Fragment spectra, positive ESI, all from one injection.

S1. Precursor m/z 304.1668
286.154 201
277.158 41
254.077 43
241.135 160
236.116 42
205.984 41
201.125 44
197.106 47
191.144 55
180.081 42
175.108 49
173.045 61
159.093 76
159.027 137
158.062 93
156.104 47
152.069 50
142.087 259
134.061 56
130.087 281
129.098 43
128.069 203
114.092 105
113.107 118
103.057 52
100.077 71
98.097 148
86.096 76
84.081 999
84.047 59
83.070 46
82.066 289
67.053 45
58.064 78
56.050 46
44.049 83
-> Ion C16H22N3O3+, likely [M+H]+ of C16H21N3O3; structure open. A better scan would help confirm this. Estimated probability 0.92.
Peak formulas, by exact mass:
- 44.049 = C2H6N+
- 56.050 = C3H6N+
- 58.064 = C3H8N+
- 67.053 = C5H7+
- 82.066 = C5H8N+
- 84.081 = C5H10N+
- 86.096 = C5H12N+
- 98.097 = C6H12N+
- 113.107 = C6H13N2+
- 130.087 = C6H12NO2+
- 134.061 = C8H8NO+
- 142.087 = C7H12NO2+
- 152.069 = C8H10NO2+
- 175.108 = C7H15N2O3+
- 180.081 = C13H10N+
- 197.106 = C13H13N2+
- 236.116 = C15H14N3+ (CH8O3 lost)
- 241.135 = C15H17N2O+ (CH5NO2 lost)
- 286.154 = C16H20N3O2+ (H2O lost)
Ranked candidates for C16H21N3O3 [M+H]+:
- 15% NC(CCCCNCC(=O)c1c[nH]c2ccccc12)C(=O)O (in silico)
- 85% not listed

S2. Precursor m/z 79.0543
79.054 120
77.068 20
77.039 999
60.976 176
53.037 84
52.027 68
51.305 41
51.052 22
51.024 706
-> Tentative composition C6H7+.

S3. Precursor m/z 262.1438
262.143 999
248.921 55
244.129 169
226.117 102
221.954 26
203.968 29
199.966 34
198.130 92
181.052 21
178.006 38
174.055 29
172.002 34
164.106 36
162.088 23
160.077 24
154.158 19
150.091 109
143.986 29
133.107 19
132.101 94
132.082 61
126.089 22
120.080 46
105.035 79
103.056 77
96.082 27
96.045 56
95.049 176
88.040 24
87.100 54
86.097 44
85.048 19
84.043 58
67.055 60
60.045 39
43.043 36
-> Ion C15H20NO3+, likely [M+H]+ of C15H19NO3; structure open. Estimated probability 0.81.
Peak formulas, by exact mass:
- 60.045 = C2H6NO+
- 67.055 = C5H7+
- 84.043 = C4H6NO+
- 86.097 = C5H12N+
- 88.040 = C3H6NO2+
- 95.049 = C6H7O+
- 96.045 = C5H6NO+
- 105.035 = C7H5O+
- 120.080 = C8H10N+
- 132.082 = C9H10N+
- 132.101 = C6H14NO2+
- 150.091 = C9H12NO+
- 164.106 = C10H14NO+ (C5H6O2 lost)
- 174.055 = C10H8NO2+ (C5H12O lost)
- 262.143 = C15H20NO3+ precursor

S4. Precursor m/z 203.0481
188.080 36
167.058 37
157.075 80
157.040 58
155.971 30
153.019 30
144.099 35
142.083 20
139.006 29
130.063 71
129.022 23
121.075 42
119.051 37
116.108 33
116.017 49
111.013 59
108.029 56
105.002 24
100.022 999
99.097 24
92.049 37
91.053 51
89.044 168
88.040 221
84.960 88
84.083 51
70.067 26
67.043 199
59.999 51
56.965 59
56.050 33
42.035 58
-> Ion C7H11N2O3S+, likely [M+H]+ of C7H10N2O3S; structure open. Estimated probability 0.79.
Peak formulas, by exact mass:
- 88.040 = C3H6NO2+
- 91.053 = C7H7+
- 100.022 = C4H6NS+
- 116.017 = C4H6NOS+ (C3H5NO2 lost)
- 121.075 = C7H9N2+ (H2O3S lost)

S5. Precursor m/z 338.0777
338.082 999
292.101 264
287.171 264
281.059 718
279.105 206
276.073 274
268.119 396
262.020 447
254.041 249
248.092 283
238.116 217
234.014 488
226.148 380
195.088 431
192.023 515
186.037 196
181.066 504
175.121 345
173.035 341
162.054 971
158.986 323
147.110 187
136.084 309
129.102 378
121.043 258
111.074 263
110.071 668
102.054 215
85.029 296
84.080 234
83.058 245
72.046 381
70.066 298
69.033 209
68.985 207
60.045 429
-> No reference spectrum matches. No formula scored well. Small ions: 102.054 C4H8NO2+, 85.029 C4H5O2+, 84.080 C5H10N+, 70.066 C4H8N+, 60.045 C2H6NO+. Often a marker: 84.080 (lysine or pipecolate immonium), 70.066 (proline immonium); isomers are possible.

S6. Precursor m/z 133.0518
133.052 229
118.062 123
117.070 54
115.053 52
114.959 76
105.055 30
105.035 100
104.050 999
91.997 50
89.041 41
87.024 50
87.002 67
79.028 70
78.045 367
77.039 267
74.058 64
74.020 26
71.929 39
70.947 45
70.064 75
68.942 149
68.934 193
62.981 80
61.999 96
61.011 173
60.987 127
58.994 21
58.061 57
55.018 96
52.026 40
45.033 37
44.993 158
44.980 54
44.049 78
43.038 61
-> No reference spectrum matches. No formula scored well. Small ions: 104.050 C7H6N+, 77.039 C6H5+, 70.064 C4H8N+, 44.049 C2H6N+.

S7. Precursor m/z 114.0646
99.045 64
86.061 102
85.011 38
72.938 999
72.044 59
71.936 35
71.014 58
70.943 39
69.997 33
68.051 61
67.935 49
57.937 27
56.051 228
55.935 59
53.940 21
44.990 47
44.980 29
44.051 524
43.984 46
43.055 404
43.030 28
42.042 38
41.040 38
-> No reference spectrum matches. No formula scored well. Small ions: 72.044 C3H6NO+, 44.051 C2H6N+.

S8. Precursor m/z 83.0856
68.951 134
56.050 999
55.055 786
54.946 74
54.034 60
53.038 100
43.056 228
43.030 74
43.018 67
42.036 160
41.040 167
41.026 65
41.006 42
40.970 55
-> Tentative composition C6H11+. The call may need more than this one scan.

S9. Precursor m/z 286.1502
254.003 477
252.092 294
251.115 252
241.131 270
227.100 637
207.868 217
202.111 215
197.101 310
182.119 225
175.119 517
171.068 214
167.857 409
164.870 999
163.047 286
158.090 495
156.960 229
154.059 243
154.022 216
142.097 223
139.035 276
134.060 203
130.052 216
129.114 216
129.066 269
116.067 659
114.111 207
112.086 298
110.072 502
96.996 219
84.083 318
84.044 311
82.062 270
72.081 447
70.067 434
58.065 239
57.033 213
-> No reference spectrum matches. No formula scored well. Small ions: 84.044 C4H6NO+, 72.081 C4H10N+, 58.065 C3H8N+, 57.033 C3H5O+. Often a marker: 84.044 (glutamate or glutamine fragment); isomers are possible.

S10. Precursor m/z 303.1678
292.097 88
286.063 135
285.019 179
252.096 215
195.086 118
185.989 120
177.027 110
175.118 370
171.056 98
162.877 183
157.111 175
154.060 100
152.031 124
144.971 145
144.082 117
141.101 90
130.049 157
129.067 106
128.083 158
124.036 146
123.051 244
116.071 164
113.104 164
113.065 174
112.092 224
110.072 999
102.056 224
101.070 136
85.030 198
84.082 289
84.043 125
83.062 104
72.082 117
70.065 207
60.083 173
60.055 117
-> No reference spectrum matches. No formula scored well. Precursor loses C6H10O4 to 157.111. Small ions: 116.071 C5H10NO2+, 102.056 C4H8NO2+, 101.070 C4H9N2O+, 72.082 C4H10N+, 70.065 C4H8N+. Often a marker: 70.065 (proline immonium); isomers are possible.

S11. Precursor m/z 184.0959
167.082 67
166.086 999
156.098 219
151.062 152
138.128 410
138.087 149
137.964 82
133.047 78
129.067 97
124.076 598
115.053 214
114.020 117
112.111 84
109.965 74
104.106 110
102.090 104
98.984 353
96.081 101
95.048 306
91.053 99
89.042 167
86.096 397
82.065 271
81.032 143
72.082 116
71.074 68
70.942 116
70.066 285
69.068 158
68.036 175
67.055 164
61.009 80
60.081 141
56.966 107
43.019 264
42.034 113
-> Ion C9H14NO3+, likely [M+H]+ of C9H13NO3; structure open. Estimated probability 0.81.
Peak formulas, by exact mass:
- 42.034 = C2H4N+
- 43.019 = C2H3O+
- 60.081 = C3H10N+
- 67.055 = C5H7+
- 69.068 = C5H9+
- 70.066 = C4H8N+
- 81.032 = C5H5O+
- 82.065 = C5H8N+
- 86.096 = C5H12N+ (C4H2O3 lost)
- 91.053 = C7H7+ (C2H7NO3 lost)
- 95.048 = C6H7O+ (C3H7NO2 lost)
- 96.081 = C6H10N+ (C3H4O3 lost)
- 102.090 = C5H12NO+ (C4H2O2 lost)
- 112.111 = C7H14N+ (C2O3 lost)
- 124.076 = C7H10NO+ (C2H4O2 lost)
- 166.086 = C9H12NO2+ (H2O lost)

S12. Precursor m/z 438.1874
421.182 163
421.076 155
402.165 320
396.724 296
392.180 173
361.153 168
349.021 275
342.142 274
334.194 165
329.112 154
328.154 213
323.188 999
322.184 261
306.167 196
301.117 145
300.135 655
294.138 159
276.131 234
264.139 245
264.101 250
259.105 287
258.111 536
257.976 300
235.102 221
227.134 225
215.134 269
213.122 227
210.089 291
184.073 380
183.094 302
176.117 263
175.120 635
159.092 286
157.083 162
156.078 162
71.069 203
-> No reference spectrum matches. Tentative formulas, best first: C21H32N3O3S2+ (score 0.24, explains 86%). Precursor loses 2 H2O to 402.165, CH2O2 to 392.180.

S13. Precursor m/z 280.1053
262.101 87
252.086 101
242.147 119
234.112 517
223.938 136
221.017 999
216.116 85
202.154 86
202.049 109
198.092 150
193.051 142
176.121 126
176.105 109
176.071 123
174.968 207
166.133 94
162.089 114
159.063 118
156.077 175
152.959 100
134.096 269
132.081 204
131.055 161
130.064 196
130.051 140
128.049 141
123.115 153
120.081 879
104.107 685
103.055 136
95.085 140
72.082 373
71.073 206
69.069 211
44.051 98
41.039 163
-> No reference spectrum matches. No formula scored well. Small ions: 132.081 C9H10N+, 128.049 C9H6N+, 120.081 C8H10N+, 104.107 C5H14NO+, 95.085 C7H11+, 72.082 C4H10N+, 69.069 C5H9+, 44.051 C2H6N+, 41.039 C3H5+. Often a marker: 120.081 (phenylalanine immonium), 104.107 (choline); isomers are possible.

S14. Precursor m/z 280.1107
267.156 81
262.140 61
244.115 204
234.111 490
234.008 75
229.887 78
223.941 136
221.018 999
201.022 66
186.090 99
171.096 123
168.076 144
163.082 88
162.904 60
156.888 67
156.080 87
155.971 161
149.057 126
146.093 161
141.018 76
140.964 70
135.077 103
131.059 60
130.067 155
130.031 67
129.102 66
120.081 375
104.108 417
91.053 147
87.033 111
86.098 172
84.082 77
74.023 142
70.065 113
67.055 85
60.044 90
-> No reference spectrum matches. No formula scored well. Small ions: 120.081 C8H10N+, 84.082 C5H10N+, 74.023 C2H4NO2+, 70.065 C4H8N+, 67.055 C5H7+, 60.044 C2H6NO+. Often a marker: 120.081 (phenylalanine immonium); isomers are possible.

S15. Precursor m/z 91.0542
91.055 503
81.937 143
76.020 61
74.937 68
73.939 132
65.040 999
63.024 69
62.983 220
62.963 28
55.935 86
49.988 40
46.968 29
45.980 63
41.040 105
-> Tentative composition C7H7+. May be an in-source fragment.

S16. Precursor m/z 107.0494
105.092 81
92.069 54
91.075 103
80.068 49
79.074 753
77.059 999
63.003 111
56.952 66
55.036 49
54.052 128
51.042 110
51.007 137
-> Ion formula C7H7O+; adduct and structure open. A better scan would help confirm this. Some main peaks are unassigned, so the spectrum may be mixed.

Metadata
Source: Homo sapiens
MS platform: 6545 Q-TOF LC/MS
Study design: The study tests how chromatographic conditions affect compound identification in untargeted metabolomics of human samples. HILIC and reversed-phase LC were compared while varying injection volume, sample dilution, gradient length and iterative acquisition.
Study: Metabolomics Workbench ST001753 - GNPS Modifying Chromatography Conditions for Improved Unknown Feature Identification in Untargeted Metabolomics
